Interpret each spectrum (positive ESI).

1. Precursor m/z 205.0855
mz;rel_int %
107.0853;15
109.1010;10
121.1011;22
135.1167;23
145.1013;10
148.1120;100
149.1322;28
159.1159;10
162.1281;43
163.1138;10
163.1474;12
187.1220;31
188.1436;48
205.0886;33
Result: Ion formula probably C12H13O3+. This scan alone may not settle the call. tR 75.5 min.

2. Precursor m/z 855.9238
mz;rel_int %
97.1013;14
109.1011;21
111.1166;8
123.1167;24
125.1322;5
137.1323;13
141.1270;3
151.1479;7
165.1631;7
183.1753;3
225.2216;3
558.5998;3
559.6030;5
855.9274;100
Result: Small ions: 165.1631 C12H21+, 151.1479 C11H19+, 137.1323 C10H17+, 125.1322 C9H17+, 123.1167 C9H15+, 111.1166 C8H15+, 109.1011 C8H13+, 97.1013 C7H13+. tR 74.9 min.

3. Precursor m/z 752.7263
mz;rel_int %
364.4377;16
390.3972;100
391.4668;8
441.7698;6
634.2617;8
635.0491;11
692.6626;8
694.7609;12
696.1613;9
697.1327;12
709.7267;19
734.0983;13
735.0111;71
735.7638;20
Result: Ion formula probably C51H94NO2+. tR 76.0 min.

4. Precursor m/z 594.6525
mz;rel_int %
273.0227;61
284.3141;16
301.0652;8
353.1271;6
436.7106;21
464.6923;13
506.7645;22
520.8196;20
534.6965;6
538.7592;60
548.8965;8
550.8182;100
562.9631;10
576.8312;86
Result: The ion is C40H84NO+. This scan alone may not settle the call. tR 73.4 min.

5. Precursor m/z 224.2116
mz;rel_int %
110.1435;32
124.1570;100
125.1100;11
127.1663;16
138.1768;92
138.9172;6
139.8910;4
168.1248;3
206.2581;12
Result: The ion is C13H26N3+. This scan alone may not settle the call. Some main peaks are unassigned, so the spectrum may be mixed. tR 75.2 min.

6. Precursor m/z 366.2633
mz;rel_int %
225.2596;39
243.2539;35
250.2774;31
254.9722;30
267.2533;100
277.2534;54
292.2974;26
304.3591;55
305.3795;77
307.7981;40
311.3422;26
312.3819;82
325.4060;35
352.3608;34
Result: Ion formula probably C21H36NO4+. This scan alone may not settle the call. Some main peaks are unassigned, so the spectrum may be mixed. tR 76.0 min.

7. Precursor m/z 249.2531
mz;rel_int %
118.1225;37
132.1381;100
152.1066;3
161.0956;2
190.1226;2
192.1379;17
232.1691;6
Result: Small ions: 132.1381 C7H18NO+, 118.1225 C6H16NO+. tR 75.3 min.

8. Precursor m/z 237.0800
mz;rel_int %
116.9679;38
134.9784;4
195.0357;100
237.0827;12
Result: Reads as calcium adduct ion (CaC8H21O3S+). tR 75.8 min.

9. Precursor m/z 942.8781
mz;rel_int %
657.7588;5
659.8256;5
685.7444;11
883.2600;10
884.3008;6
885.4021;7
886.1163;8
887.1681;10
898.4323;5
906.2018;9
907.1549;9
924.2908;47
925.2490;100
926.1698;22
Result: Ion formula probably C61H116NO5+. This scan alone may not settle the call. tR 73.6 min.

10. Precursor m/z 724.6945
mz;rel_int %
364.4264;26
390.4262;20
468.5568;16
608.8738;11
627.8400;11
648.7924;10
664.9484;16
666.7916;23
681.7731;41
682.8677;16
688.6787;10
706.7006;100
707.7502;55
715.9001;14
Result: Ion formula probably C49H90NO2+. This scan alone may not settle the call. tR 75.0 min.

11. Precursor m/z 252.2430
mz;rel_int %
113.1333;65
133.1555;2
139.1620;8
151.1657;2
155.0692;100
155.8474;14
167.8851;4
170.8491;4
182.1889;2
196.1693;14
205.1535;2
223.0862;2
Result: The ion is C15H30N3+. This scan alone may not settle the call. Some main peaks are unassigned, so the spectrum may be mixed. tR 76.1 min.

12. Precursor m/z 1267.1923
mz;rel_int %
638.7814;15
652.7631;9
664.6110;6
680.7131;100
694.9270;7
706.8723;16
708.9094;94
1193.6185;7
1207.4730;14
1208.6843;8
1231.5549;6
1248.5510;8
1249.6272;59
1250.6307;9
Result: Ion formula probably C86H156NO4+. Another ion of the same compound would help confirm this. Some main peaks are unassigned, so the spectrum may be mixed. tR 73.6 min.

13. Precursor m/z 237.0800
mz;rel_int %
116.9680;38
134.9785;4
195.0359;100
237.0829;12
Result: Reads as calcium adduct ion (CaC8H21O3S+). tR 74.7 min.

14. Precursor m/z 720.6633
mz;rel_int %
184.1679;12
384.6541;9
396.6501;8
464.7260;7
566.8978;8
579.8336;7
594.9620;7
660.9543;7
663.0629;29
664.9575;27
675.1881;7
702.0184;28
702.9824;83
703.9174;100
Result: Ion formula probably C49H86NO2+. This scan alone may not settle the call. tR 73.6 min.

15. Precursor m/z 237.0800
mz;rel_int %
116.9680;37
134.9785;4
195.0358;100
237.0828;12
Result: Reads as calcium adduct ion (CaC8H21O3S+). tR 73.7 min.

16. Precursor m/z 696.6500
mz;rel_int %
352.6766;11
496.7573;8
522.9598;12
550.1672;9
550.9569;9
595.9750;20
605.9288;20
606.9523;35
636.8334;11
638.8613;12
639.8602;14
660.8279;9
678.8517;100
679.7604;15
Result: The ion is C43H86NO5+. This scan alone may not settle the call. tR 73.5 min.

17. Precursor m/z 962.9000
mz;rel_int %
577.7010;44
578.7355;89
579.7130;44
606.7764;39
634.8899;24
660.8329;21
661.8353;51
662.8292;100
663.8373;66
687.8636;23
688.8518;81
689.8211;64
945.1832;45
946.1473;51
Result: Ion formula probably C61H118NO6+. What was isolated is the M+2 isotope of that ion. tR 73.3 min.

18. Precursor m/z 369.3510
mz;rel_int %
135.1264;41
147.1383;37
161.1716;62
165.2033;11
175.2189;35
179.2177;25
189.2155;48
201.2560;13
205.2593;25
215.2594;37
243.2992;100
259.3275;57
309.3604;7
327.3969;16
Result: The ion is C27H45+. This scan alone may not settle the call. Some main peaks are unassigned, so the spectrum may be mixed. tR 75.0 min.

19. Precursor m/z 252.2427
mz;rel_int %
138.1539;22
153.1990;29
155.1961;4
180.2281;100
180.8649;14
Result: The ion is C15H30N3+. This scan alone may not settle the call. Some main peaks are unassigned, so the spectrum may be mixed. tR 74.0 min.

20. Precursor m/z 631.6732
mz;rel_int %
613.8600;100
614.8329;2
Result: The ion is C44H87O+. This scan alone may not settle the call. Some main peaks are unassigned, so the spectrum may be mixed. tR 73.8 min.

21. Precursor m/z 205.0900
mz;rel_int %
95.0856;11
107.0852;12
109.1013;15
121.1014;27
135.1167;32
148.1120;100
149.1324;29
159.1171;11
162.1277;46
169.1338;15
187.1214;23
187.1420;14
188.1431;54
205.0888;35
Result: Small ions: 109.1013 C8H13+, 95.0856 C7H11+. tR 74.4 min.

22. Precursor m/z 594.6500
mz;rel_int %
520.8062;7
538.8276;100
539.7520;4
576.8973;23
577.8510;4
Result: Ion formula probably C40H84NO+. This scan alone may not settle the call. tR 74.6 min.

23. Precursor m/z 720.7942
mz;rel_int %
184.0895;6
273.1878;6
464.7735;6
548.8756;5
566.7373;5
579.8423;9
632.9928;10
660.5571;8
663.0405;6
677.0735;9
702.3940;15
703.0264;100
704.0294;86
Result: Ion formula probably C49H102NO+. This scan alone may not settle the call. tR 75.8 min.

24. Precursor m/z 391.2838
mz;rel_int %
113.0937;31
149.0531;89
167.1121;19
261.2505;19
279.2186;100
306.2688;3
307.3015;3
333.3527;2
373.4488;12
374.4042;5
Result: Ion formula probably C24H39O4+. This scan alone may not settle the call. Some main peaks are unassigned, so the spectrum may be mixed. tR 74.5 min.

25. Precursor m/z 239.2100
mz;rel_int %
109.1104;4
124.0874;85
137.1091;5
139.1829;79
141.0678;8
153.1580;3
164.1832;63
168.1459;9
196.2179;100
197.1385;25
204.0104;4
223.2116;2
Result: The ion is C14H27N2O+. This scan alone may not settle the call. Some main peaks are unassigned, so the spectrum may be mixed. tR 74.4 min.

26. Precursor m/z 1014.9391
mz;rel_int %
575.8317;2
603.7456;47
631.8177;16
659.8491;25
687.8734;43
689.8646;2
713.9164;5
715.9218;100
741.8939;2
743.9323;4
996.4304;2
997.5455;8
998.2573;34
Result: Ion formula probably C65H124NO6+. This scan alone may not settle the call. tR 73.8 min.

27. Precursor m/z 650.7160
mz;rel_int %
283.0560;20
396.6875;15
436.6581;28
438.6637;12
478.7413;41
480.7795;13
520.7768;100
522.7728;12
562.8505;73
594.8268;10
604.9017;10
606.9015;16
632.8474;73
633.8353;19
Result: The ion is C44H92NO+. This scan alone may not settle the call. tR 74.3 min.

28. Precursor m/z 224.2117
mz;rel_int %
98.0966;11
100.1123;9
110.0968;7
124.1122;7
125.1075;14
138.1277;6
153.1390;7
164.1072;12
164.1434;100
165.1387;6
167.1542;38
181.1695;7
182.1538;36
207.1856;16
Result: Likely formula C13H25N3 ([M+H]+, ion C13H26N3+). tR 76.2 min.
Peak assignments: 98.0966 = C6H12N+; 100.1123 = C6H14N+; 110.0968 = C7H12N+; 124.1122 = C8H14N+; 125.1075 = C7H13N2+ loss of C6H13N; 138.1277 = C9H16N+ loss of C4H10N2; 153.1390 = C9H17N2+ loss of C4H9N; 164.1434 = C11H18N+ loss of C2H8N2; 165.1387 = C10H17N2+ loss of C3H9N; 167.1542 = C10H19N2+ loss of C3H7N; 181.1695 = C11H21N2+ loss of C2H5N; 207.1856 = C13H23N2+ loss of NH3
Possible structures for C13H25N3 [M+H]+ (probability): CC(C)C1N2CC3(C)CN1CC(C)(C2)C3N, p=0.11; none of these, p=0.89

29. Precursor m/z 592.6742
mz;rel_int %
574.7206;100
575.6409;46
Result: Ion formula probably C41H86N+. This scan alone may not settle the call. tR 75.4 min.

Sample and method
Organism or sample type: Homo sapiens
MS platform: LTQ Orbitrap Velos
Method: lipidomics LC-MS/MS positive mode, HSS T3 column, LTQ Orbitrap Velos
Time: 24 h
Treatment: mock infection
Material: primary human airway epithelial cells
Project: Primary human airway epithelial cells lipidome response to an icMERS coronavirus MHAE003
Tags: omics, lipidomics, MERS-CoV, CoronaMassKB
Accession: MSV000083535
